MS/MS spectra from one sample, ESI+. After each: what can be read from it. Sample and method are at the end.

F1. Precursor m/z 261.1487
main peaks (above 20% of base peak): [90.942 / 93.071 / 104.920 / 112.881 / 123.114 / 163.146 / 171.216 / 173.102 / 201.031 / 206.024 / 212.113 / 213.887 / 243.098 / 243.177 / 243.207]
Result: Composition C16H21O3+; not identified further. Another ion of the same compound would help confirm this. RT = 2104 s

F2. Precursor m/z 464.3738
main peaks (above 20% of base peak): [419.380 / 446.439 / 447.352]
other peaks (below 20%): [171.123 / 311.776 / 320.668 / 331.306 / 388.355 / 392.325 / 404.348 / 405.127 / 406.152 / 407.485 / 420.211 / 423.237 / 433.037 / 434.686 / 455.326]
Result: Best ion formula, uncertain: C28H50NO4+. Much of the strong signal is not assigned to this ion. RT = 2128 s

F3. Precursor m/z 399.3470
main peaks (above 20% of base peak): [101.060 [C5H9O2+] / 111.044 [C6H7O2+] / 129.055 [C6H9O3+] / 199.073 / 299.161]
other peaks (below 20%): [98.984 / 101.096 [C6H13O+] / 124.999 / 143.010 / 147.065 [C6H11O4+] / 243.099 / 255.195 [C15H27O3+] / 381.316]
Result: C24H47O4+; most likely C24H46O4 as [M+H]+. No structure assigned. Likely class: Fatty Acyls. Estimated probability 0.97. RT = 2128 s.
Ranked candidates for C24H46O4 [M+H]+: bis(7-methyloctyl) hexanedioate, CC(C)CCCCCCOC(=O)CCCCC(=O)OCCCCCCC(C)C: 0.13 | bis(3,5,5-trimethylhexyl) hexanedioate, CC(CCOC(=O)CCCCC(=O)OCCC(C)CC(C)(C)C)CC(C)(C)C: 0.05 | dinonyl hexanedioate, CCCCCCCCCOC(=O)CCCCC(=O)OCCCCCCCCC: 0.04 | none of these: 0.78

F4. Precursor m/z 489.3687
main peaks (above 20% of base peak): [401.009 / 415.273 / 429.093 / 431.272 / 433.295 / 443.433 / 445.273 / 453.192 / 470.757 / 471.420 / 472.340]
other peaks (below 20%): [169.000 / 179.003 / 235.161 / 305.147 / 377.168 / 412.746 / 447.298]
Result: Best ion formula, uncertain: C29H49N2O4+. RT = 2137 s

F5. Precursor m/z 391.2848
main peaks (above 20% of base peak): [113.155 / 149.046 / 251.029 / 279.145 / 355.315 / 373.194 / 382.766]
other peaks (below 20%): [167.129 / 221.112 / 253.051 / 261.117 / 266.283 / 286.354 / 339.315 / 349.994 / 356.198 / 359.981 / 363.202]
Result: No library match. No confident formula. By mass alone: 167.129 C8H15N4+, 149.046 C6H5N4O+. RT = 2140 s

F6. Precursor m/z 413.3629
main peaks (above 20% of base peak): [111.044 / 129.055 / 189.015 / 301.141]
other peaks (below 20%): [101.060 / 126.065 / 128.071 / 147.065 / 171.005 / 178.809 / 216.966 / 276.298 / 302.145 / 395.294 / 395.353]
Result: C25H49O4+; most likely C25H48O4 as [M+H]+. No structure assigned. RT = 2167 s

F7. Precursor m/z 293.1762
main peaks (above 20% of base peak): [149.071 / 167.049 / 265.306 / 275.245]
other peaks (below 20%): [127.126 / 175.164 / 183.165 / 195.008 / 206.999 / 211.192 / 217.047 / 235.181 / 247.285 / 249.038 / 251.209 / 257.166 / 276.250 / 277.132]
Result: Best ion formula, uncertain: C17H25O4+. A better scan would help confirm this. Much of the strong signal is not assigned to this ion. RT = 2218 s

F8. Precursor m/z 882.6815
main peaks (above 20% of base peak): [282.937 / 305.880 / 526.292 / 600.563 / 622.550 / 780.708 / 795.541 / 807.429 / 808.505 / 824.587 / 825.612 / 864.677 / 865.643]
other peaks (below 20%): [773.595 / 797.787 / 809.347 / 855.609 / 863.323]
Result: Best ion formula, uncertain: C54H92NO8+. Another ion of the same compound would help confirm this. RT = 2230 s

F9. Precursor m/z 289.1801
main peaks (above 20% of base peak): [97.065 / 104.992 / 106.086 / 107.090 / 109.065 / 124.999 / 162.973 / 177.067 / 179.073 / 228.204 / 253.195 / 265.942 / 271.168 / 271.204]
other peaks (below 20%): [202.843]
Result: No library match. No confident formula. By mass alone: 109.065 C7H9O+, 97.065 C6H9O+. RT = 2233 s

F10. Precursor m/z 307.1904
main peaks (above 20% of base peak): [149.023 [C8H5O3+]]
other peaks (below 20%): [95.086 / 121.028 / 121.102 / 123.116 / 223.979 / 251.045 / 265.986 / 289.254]
Result: C18H27O4+; most likely C18H26O4 as [M+H]+. No structure assigned. Likely class: Benzene and substituted derivatives. Estimated probability 0.97. RT = 2254 s.
Ranked candidates for C18H26O4 [M+H]+: Dipentyl phthalate, CCCCCOC(=O)c1ccccc1C(=O)OCCCCC: 0.30 | Diisopentyl phthalate, CC(C)CCOC(=O)c1ccccc1C(=O)OCCC(C)C: 0.04 | 1-O-butyl 2-O-hexyl benzene-1,2-dicarboxylate, CCCCCCOC(=O)c1ccccc1C(=O)OCCCC: 0.03 | none of these: 0.63

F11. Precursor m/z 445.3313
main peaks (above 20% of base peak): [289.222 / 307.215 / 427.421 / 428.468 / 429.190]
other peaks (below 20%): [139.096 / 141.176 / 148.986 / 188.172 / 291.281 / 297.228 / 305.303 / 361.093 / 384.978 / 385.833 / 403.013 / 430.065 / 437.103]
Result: Best ion formula, uncertain: C28H45O4+. A better scan would help confirm this. Much of the strong signal is not assigned to this ion. RT = 2260 s

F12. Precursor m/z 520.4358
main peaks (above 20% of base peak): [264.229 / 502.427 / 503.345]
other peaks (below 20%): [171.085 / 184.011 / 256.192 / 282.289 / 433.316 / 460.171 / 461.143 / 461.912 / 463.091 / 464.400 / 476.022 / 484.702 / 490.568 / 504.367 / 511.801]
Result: Best ion formula, uncertain: C32H58NO4+. Much of the strong signal is not assigned to this ion. RT = 2264 s

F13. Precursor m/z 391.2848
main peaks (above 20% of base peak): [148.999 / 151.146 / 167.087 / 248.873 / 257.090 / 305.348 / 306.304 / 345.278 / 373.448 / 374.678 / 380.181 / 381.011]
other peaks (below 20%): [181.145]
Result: Best ion formula, uncertain: C24H39O4+. Much of the strong signal is not assigned to this ion. RT = 2268 s

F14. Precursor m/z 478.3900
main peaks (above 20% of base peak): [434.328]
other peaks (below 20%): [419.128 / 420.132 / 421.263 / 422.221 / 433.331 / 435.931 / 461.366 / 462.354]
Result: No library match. Tentative formulas, best first: C29H52NO4+ (33% of fragment height). Under C29H52NO4+: fragments: 434.328 C26H44NO4+, 433.331 C27H45O4+. Mass differences fit C2H7N to 433.331. RT = 2272 s

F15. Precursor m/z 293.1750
main peaks (above 20% of base peak): [149.023 [C8H5O3+]]
other peaks (below 20%): [95.086 / 101.060 / 109.101 / 121.101 / 123.081 / 210.925 / 232.984 / 250.995 / 275.199]
Result: C17H25O4+; most likely C17H24O4 as [M+H]+. No structure assigned. Likely class: Benzene and substituted derivatives. Estimated probability 0.83. RT = 2278 s.
Ranked candidates for C17H24O4 [M+H]+: 2-nonoxycarbonylbenzoic acid, CCCCCCCCCOC(=O)c1ccccc1C(=O)O: 0.07 | monoisononyl phthalate, CC(C)CCCCCCOC(=O)c1ccccc1C(=O)O: 0.05 | none of these: 0.88

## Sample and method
Species: Homo sapiens
Acquired on: LTQ Orbitrap Velos
Material: cultured lung cells, lipid extract
Method: lipidomics LC-MS/MS, positive mode, C18 column, LTQ Orbitrap Velos
Strain: Calu-3
Time: 0 h
Treatment: pandemic H1N1 influenza virus (Cal04)
Extract: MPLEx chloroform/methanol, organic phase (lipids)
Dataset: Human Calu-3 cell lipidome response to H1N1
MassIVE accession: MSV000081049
